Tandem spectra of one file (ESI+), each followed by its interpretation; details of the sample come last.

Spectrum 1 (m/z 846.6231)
661.611 : 100% "C43H81O4+"
653.630 : 9%
590.190 : 9%
184.075 : 8%
584.032 : 8%
601.797 : 8%
119.879 : 8%
459.443 : 8%
502.345 : 8%
135.084 : 7%
Interpretation: Likely the lipid HexCer 42:3;O2 (C48H89NO8, [M+K]+). Another ion of the same compound would help confirm this.

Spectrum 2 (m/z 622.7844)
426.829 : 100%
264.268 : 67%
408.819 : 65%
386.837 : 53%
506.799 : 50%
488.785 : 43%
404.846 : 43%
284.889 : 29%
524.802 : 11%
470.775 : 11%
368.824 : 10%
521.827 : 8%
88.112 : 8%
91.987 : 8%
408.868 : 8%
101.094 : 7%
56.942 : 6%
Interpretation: Likely inorganic or metal-containing ion.

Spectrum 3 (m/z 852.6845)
184.074 : 100% "C5H15NO4P+"
678.026 : 4%
700.779 : 3%
164.945 : 2%
Interpretation: Likely the lipid PC O-42:4 (C50H94NO7P, [M+H]+).

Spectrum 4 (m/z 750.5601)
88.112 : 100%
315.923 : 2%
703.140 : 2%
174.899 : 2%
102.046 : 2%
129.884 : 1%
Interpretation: Small ions: 88.112 C5H14N+. Tentative formulas, best first: C54H72NO+ (score 0.10, explains 69%).

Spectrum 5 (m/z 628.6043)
262.253 : 100% "C18H32N+"
383.316 : 16%
280.263 : 16% "C18H34NO+"
355.285 : 15%
264.269 : 6% "C18H34N+"
523.472 : 6%
628.602 : 6% "C42H78NO2+ (precursor)"
250.254 : 5% "C17H32N+"
610.596 : 4%
327.998 : 4%
541.706 : 3%
313.231 : 3%
112.096 : 3%
56.909 : 3%
72.912 : 3%
Interpretation: A weak lead: Cer 42:3;O2, C42H79NO3, [M+H-H2O]+. Another ion of the same compound would help confirm this.

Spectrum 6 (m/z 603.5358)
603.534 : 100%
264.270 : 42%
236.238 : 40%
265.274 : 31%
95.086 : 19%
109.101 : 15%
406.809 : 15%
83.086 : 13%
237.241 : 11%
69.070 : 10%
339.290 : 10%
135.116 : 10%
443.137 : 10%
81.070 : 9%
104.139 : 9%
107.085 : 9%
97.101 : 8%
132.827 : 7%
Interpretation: The ion is C39H71O4+. This scan alone may not settle the call.

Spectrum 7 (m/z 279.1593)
149.023 : 100% "C8H5O3+"
57.070 : 5% "C4H9+"
167.034 : 3%
180.904 : 2%
205.086 : 1%
Interpretation: C16H23O4+; most likely C16H22O4 as [M+H]+. No structure assigned. Class: Benzene and substituted derivatives.
Possible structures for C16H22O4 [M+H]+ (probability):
  41% Dibutyl phthalate, CCCCOC(=O)c1ccccc1C(=O)OCCCC
  11% Octyl hydrogen phthalate, CCCCCCCCOC(=O)c1ccccc1C(=O)O
  7% Diisobutyl phthalate, CC(C)COC(=O)c1ccccc1C(=O)OCC(C)C
  5% Butyl isobutyl phthalate, CCCCOC(=O)c1ccccc1C(=O)OCC(C)C
  36% not listed

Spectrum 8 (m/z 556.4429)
133.086 : 100% "C6H13O3+"
89.060 : 81% "C4H9O2+"
371.227 : 40% "C16H35O9+"
177.112 : 34% "C8H17O4+"
283.177 : 7%
534.734 : 7%
107.956 : 7%
292.147 : 7%
408.099 : 6%
Interpretation: Likely Octaethylene glycol monododecyl ether, CCCCCCCCCCCCOCCOCCOCCOCCOCCOCCOCCOCCO or a close isomer (C28H58O9, [M+NH4]+). Class: Organooxygen compounds.
Possible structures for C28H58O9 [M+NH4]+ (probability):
  75% Octaethylene glycol monododecyl ether, CCCCCCCCCCCCOCCOCCOCCOCCOCCOCCOCCOCCO
  25% not listed

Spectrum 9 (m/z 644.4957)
133.086 : 100% "C6H13O3+"
89.060 : 82% "C4H9O2+"
177.112 : 24% "C8H17O4+"
538.883 : 13%
462.016 : 13%
317.271 : 12% "C21H35NO+•"
523.725 : 12%
477.283 : 12%
Interpretation: C32H70NO11+; most likely C32H66O11 as [M+NH4]+. No structure assigned. Class: Organooxygen compounds.
Possible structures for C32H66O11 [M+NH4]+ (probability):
  37% CCCCCCCCCCCCOCCOCCOCCOCCOCCOCCOCCOCCOCCOCCO
  6% CC(C)CC(C)CC(CC(C)C)OCCOCCOCCOCCOCCOCCOCCOCCOCCOCCO
  4% CCCCCCCCCCC(C)OCCOCCOCCOCCOCCOCCOCCOCCOCCOCCO (in silico)
  53% not listed

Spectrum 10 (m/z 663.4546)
495.266 : 100% "C30H40O4P+"
551.328 : 86% "C34H48O4P+"
607.390 : 51% "C38H56O4P+ (loss of C4H8)"
439.203 : 10% "C26H32O4P+"
663.450 : 3% "C42H64O4P+ (precursor)"
540.153 : 3%
95.103 : 3%
59.049 : 3%
235.824 : 3%
309.263 : 3%
51.030 : 2%
Interpretation: [M+H]+ of C42H63O4P, probably Tris(2,4-di-tert-butylphenyl)phosphate, CC(C)(C)c1ccc(OP(=O)(Oc2ccc(C(C)(C)C)cc2C(C)(C)C)Oc2ccc(C(C)(C)C)cc2C(C)(C)C)c(C(C)(C)C)c1. Class: Organic phosphoric acids and derivatives.
Possible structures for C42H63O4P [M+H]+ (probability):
  80% Tris(2,4-di-tert-butylphenyl)phosphate, CC(C)(C)c1ccc(OP(=O)(Oc2ccc(C(C)(C)C)cc2C(C)(C)C)Oc2ccc(C(C)(C)C)cc2C(C)(C)C)c(C(C)(C)C)c1
  4% tris(3,5-ditert-butylphenyl) phosphate, CC(C)(C)c1cc(OP(=O)(Oc2cc(C(C)(C)C)cc(C(C)(C)C)c2)Oc2cc(C(C)(C)C)cc(C(C)(C)C)c2)cc(C(C)(C)C)c1
  16% not listed

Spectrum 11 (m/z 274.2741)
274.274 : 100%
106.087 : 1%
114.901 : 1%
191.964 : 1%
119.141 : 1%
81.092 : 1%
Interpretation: The ion is C16H36NO2+.

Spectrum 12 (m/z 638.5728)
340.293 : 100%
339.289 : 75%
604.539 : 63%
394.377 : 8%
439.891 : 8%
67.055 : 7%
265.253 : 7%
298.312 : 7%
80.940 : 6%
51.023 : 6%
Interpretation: The ion is C39H76NO5+.

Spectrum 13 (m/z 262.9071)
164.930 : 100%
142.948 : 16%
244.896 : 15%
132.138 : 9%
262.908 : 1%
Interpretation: Likely inorganic or metal-containing ion.

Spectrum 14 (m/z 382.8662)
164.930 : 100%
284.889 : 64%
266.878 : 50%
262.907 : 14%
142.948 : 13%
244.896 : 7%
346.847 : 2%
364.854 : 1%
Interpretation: Likely inorganic or metal-containing ion.

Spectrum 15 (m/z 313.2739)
313.274 : 100% "C19H37O3+ (precursor)"
57.070 : 12% "C4H9+"
85.101 : 10% "C6H13+"
71.086 : 9% "C5H11+"
257.247 : 8% "C16H33O2+ (loss of C3H4O)"
123.117 : 7% "C9H15+"
83.085 : 7% "C6H11+"
306.699 : 7%
108.958 : 6%
50.058 : 5%
Interpretation: Likely the lipid MG 16:0 (C19H38O4, [M+H-H2O]+).

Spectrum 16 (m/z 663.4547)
495.266 : 100% "C30H40O4P+"
551.329 : 83% "C34H48O4P+"
607.392 : 38% "C38H56O4P+ (loss of C4H8)"
439.205 : 10% "C26H32O4P+"
663.450 : 3% "C42H64O4P+ (precursor)"
541.837 : 3%
56.027 : 2%
Interpretation: [M+H]+ of C42H63O4P, probably Tris(2,4-di-tert-butylphenyl)phosphate, CC(C)(C)c1ccc(OP(=O)(Oc2ccc(C(C)(C)C)cc2C(C)(C)C)Oc2ccc(C(C)(C)C)cc2C(C)(C)C)c(C(C)(C)C)c1. Class: Organic phosphoric acids and derivatives.
Possible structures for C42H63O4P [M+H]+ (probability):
  80% Tris(2,4-di-tert-butylphenyl)phosphate, CC(C)(C)c1ccc(OP(=O)(Oc2ccc(C(C)(C)C)cc2C(C)(C)C)Oc2ccc(C(C)(C)C)cc2C(C)(C)C)c(C(C)(C)C)c1
  4% tris(3,5-ditert-butylphenyl) phosphate, CC(C)(C)c1cc(OP(=O)(Oc2cc(C(C)(C)C)cc(C(C)(C)C)c2)Oc2cc(C(C)(C)C)cc(C(C)(C)C)c2)cc(C(C)(C)C)c1
  16% not listed

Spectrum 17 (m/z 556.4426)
133.086 : 100% "C6H13O3+"
89.060 : 75% "C4H9O2+"
371.227 : 51% "C16H35O9+"
177.112 : 36% "C8H17O4+"
327.316 : 9%
284.160 : 8%
130.831 : 8%
180.810 : 8%
Interpretation: Likely Octaethylene glycol monododecyl ether, CCCCCCCCCCCCOCCOCCOCCOCCOCCOCCOCCOCCO or a close isomer (C28H58O9, [M+NH4]+). Class: Organooxygen compounds.
Possible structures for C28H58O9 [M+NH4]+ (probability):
  75% Octaethylene glycol monododecyl ether, CCCCCCCCCCCCOCCOCCOCCOCCOCCOCCOCCOCCO
  25% not listed

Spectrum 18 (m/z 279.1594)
149.023 : 100% "C8H5O3+"
57.070 : 4% "C4H9+"
180.904 : 4%
167.034 : 3%
205.087 : 2%
Interpretation: C16H23O4+; most likely C16H22O4 as [M+H]+. No structure assigned. Class: Benzene and substituted derivatives.
Possible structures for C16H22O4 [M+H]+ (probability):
  47% Dibutyl phthalate, CCCCOC(=O)c1ccccc1C(=O)OCCCC
  10% Octyl hydrogen phthalate, CCCCCCCCOC(=O)c1ccccc1C(=O)O
  7% Diisobutyl phthalate, CC(C)COC(=O)c1ccccc1C(=O)OCC(C)C
  4% Butyl isobutyl phthalate, CCCCOC(=O)c1ccccc1C(=O)OCC(C)C
  32% not listed

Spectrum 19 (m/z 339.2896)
339.289 : 100% "C21H39O3+ (precursor)"
322.318 : 31%
304.307 : 27%
135.117 : 20% "C10H15+"
95.085 : 19% "C7H11+"
83.086 : 19% "C6H11+"
97.101 : 18% "C7H13+"
57.070 : 17% "C4H9+"
109.101 : 16% "C8H13+"
81.070 : 15% "C6H9+"
69.070 : 8% "C5H9+"
149.133 : 7% "C11H17+"
121.101 : 6% "C9H13+"
111.117 : 6% "C8H15+"
57.034 : 5% "C3H5O+"
150.136 : 5%
108.034 : 4%
218.821 : 4%
Interpretation: The ion is C21H39O3+. Class: Glycerolipids.

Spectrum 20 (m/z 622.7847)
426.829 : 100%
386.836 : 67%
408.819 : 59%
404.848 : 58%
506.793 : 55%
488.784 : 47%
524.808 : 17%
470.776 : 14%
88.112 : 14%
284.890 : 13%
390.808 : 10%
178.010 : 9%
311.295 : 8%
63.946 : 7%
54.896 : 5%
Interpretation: Likely inorganic or metal-containing ion.

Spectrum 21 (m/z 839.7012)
184.073 : 100% "C5H15NO4P+"
701.761 : 1%
181.799 : 1%
630.573 : 1%
Interpretation: Likely the lipid SM 44:3;O2 (C49H95N2O6P, [M+H]+).

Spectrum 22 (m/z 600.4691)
133.086 : 100% "C6H13O3+"
404.846 : 99%
89.060 : 82% "C4H9O2+"
386.837 : 57%
177.112 : 39% "C8H17O4+"
415.253 : 39% "C18H39O10+"
246.294 : 9%
281.001 : 8%
282.248 : 8%
96.908 : 8%
Interpretation: Likely Polidocanol, CCCCCCCCCCCCOCCOCCOCCOCCOCCOCCOCCOCCOCCO or a close isomer (C30H62O10, [M+NH4]+). Class: Organooxygen compounds.
Possible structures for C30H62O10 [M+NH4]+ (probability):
  88% Polidocanol, CCCCCCCCCCCCOCCOCCOCCOCCOCCOCCOCCOCCOCCO
  12% not listed

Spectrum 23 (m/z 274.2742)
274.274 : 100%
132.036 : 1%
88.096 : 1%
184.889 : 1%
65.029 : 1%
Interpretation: Best ion formula, uncertain: C16H36NO2+.

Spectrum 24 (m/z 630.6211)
262.253 : 100% "C18H32N+"
612.604 : 18%
280.264 : 8% "C18H34NO+"
630.614 : 8% "C42H80NO2+ (precursor)"
250.254 : 7%
507.782 : 5%
93.890 : 4%
114.838 : 4%
77.929 : 4%
68.046 : 4%
55.941 : 4%
58.977 : 4%
Interpretation: A weak lead: Cer 42:2;O2, C42H81NO3, [M+H-H2O]+. This scan alone may not settle the call.

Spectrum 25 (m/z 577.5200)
577.520 : 100% "C37H69O4+ (precursor)"
95.086 : 16% "C7H11+"
69.070 : 12% "C5H9+"
71.086 : 12% "C5H11+"
109.101 : 12% "C8H13+"
83.086 : 11% "C6H11+"
97.101 : 10% "C7H13+"
81.070 : 9% "C6H9+"
442.541 : 8%
518.986 : 8%
99.116 : 7% "C7H15+"
57.070 : 7% "C4H9+"
95.094 : 6%
Interpretation: Best ion formula, uncertain: C37H69O4+.

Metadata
Organism: Homo sapiens
Instrument: Thermo Q Exactive Orbitrap
Preparation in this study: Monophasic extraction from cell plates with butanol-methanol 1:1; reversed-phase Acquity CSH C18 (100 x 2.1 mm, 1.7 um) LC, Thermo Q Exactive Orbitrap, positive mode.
Sample: genotype: THEM6 knockout 2 (CRISPR); material: prostate cancer cells; extract: butanol-methanol 1:1; strain: 22Rv1; condition: 22rv1_T6_KO2
Title: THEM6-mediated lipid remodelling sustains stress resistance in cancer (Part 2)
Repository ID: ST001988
